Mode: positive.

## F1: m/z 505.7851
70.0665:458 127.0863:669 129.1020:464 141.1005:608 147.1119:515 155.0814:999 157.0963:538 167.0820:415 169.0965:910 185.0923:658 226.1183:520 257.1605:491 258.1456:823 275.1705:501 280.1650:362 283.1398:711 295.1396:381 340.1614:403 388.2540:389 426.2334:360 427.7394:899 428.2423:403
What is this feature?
By mass alone: 155.0814 C7H11N2O2+, 147.1119 C6H15N2O2+, 129.1020 C6H13N2O+, 127.0863 C6H11N2O+. RT = 153 s

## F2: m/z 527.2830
86.0967:134[C5H12N+] 101.0709:121[C4H9N2O+] 125.0720:215 141.1022:118[C7H13N2O+] 169.0974:193[C8H13N2O2+] 183.1497:111[C10H19N2O+] 184.1062:113[C6H12N6O+•] 195.0752:333[C9H11N2O3+] 203.1029:737 212.1019:259[C9H14N3O3+] 220.1434:184[C12H18N3O+] 221.1488:94[C9H21N2O4+] 229.1546:162[C11H21N2O3+] 245.1102:163[C8H15N5O4+•] 262.1547:107[C14H20N3O2+] 266.1495:789[C13H20N3O3+] 307.1740:203[C14H27O7+] 308.1588:999[C15H22N3O4+] 309.1638:128 325.1867:640[C15H25N4O4+] 326.1764:97 342.1649:170[C15H24N3O6+]
Annotation?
C23H39N6O8+; most likely C23H38N6O8 as [M+H]+. No structure assigned. RT = 149 s.
Candidates for C23H38N6O8 [M+H]+, with the chance of each: CC(C)CC(NC(=O)C1CCCN1C(=O)C(N)CC(N)=O)C(=O)N1CCCC1C(=O)NC(CO)C(=O)O (in silico) (7%) | CCC(C)C(NC(=O)C1CCCN1C(=O)C(N)CC(N)=O)C(=O)N1CCCC1C(=O)NC(CO)C(=O)O (in silico) (4%) | something else (89%)

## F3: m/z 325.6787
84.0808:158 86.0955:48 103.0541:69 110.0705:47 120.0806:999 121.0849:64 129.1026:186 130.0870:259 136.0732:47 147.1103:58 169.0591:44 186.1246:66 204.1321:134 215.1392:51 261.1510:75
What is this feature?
By mass alone: 103.0541 C8H7+, 84.0808 C5H10N+. Possible markers: 84.0808 (lysine or pipecolate immonium). RT = 116 s

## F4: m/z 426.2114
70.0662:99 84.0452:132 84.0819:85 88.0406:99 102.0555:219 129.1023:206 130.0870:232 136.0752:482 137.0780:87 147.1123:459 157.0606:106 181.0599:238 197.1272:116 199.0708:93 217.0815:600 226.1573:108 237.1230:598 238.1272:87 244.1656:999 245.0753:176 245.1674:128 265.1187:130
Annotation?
By mass alone: 157.0606 C6H9N2O3+, 147.1123 C6H15N2O2+, 129.1023 C6H13N2O+, 102.0555 C4H8NO2+. RT = 148 s

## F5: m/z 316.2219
72.0823:126 84.0443:80[C4H6NO+] 84.0819:111 86.0970:999[C5H12N+] 87.1006:45 102.0917:228[C5H12NO+] 110.0708:64[C5H8N3+] 114.0913:159[C6H12NO+] 120.0824:123 123.1161:78[C9H15+] 128.1075:56[C7H14NO+] 129.1022:97[C6H13N2O+] 136.0753:55[C8H10NO+] 147.1155:87[C11H15+] 149.0605:64 159.1130:879[C7H15N2O2+] 173.1297:327 174.1329:60 199.1812:214 200.1861:45 203.1412:210[C12H17N3+•]
Identity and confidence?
C15H30N3O4+; most likely C15H29N3O4 as [M+H]+. No structure assigned. RT = 147 s

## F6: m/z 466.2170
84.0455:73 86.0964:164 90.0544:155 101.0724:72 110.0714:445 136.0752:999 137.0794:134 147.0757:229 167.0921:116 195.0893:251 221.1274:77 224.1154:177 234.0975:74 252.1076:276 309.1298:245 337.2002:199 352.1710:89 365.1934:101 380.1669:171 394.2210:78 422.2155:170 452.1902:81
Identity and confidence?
By mass alone: 147.0757 C5H11N2O3+, 90.0544 C3H8NO2+, 86.0964 C5H12N+. Possible markers: 86.0964 (leucine or isoleucine immonium). RT = 135 s

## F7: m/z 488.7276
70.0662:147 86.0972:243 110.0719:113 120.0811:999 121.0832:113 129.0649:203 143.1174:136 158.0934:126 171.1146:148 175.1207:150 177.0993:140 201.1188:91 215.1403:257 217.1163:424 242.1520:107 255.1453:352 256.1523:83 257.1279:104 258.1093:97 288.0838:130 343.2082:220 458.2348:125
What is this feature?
By mass alone: 129.0649 C5H9N2O2+. RT = 154 s

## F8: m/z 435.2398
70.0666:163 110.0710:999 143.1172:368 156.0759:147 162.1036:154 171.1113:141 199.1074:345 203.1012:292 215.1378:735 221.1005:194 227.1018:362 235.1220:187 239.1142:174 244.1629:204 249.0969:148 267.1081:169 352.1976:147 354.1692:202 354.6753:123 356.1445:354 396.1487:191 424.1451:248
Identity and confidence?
By mass alone: 156.0759 C6H10N3O2+, 110.0710 C5H8N3+. Possible markers: 110.0710 (histidine immonium). RT = 139 s

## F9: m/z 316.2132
72.0813:79[C4H10N+] 81.0707:129[C6H9+] 84.0837:55 86.0969:652[C5H12N+] 87.1005:49 102.0912:999[C5H12NO+] 103.0947:75 110.0728:58 114.0905:181[C6H12NO+] 115.0380:124[C5H7O3+] 120.0813:135 123.1164:360[C9H15+] 128.1068:209[C7H14NO+] 129.1002:72 130.0923:44 136.0753:42[C8H10NO+] 147.1120:49 159.1117:679 181.1003:46 199.1807:147 203.1377:94 316.2122:162[C16H30NO5+ precursor]
Identity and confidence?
C16H30NO5+; most likely C16H29NO5 as [M+H]+. No structure assigned. A better scan would help confirm this. RT = 145 s

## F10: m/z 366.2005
84.0438:117[C4H6NO+] 84.0794:99 86.0980:117 120.0801:637 121.0848:62 129.1001:61 130.0837:218 136.0754:999[C8H10NO+] 137.0769:63 142.0829:72 147.1118:289[C6H15N2O2+] 167.0800:85 187.1096:55 197.1325:94[C15H17+] 212.1016:159[C9H14N3O3+] 219.1559:53 246.1826:121 249.1607:66 340.1546:76
Identity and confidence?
C18H28N3O5+; most likely C18H27N3O5 as [M+H]+. No structure assigned. RT = 109 s

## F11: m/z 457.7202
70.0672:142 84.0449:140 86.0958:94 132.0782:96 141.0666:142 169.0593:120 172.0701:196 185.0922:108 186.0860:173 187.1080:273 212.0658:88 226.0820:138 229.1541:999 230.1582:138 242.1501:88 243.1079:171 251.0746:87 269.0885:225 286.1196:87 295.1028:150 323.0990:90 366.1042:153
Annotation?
By mass alone: 86.0958 C5H12N+, 84.0449 C4H6NO+. RT = 137 s

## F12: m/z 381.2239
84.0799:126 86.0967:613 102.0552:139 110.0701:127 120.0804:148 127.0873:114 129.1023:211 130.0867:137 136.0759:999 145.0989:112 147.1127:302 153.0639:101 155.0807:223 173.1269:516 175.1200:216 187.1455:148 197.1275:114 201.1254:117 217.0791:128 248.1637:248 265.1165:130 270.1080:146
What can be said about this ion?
By mass alone: 147.1127 C6H15N2O2+, 136.0759 C8H10NO+, 130.0867 C6H12NO2+, 129.1023 C6H13N2O+, 102.0552 C4H8NO2+, 86.0967 C5H12N+, 84.0799 C5H10N+. Possible markers: 136.0759 (tyrosine immonium), 86.0967 (leucine or isoleucine immonium). RT = 154 s

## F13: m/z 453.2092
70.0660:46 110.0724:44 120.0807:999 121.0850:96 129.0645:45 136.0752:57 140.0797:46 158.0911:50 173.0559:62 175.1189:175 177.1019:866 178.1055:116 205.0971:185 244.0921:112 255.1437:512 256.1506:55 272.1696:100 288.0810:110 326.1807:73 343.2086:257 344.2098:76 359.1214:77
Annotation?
Unknown. RT = 144 s

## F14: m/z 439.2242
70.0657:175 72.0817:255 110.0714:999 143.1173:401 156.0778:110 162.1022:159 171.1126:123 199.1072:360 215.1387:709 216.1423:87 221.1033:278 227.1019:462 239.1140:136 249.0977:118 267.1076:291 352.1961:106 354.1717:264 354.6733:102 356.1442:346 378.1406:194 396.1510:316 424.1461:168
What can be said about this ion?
By mass alone: 171.1126 C8H15N2O2+, 162.1022 C9H12N3+, 70.0657 C4H8N+. Possible markers: 70.0657 (proline immonium). RT = 139 s

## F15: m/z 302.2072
72.0808:32 86.0971:999[C5H12N+] 87.1010:54 104.0525:34 110.0703:127[C5H8N3+] 118.0872:52 120.0814:179 129.1012:65[C6H13N2O+] 156.0767:35 157.1336:673[C8H17N2O+] 158.1367:50 173.1311:34 175.1148:33 185.1294:65 189.1210:32 201.1227:30 227.1142:30 231.1685:63
Identity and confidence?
C14H28N3O4+; most likely C14H27N3O4 as [M+H]+. No structure assigned. A better scan would help confirm this. RT = 154 s.
Candidates for C14H27N3O4 [M+H]+, with the chance of each: Ala-Ile-Val, CCC(C)C(NC(=O)C(C)N)C(=O)NC(C(=O)O)C(C)C (10%) | Ala-Leu-Val, CC(C)CC(NC(=O)C(C)N)C(=O)NC(C(=O)O)C(C)C (5%) | something else (85%)

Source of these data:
Source: Mus musculus
Acquired on: impact
Preparation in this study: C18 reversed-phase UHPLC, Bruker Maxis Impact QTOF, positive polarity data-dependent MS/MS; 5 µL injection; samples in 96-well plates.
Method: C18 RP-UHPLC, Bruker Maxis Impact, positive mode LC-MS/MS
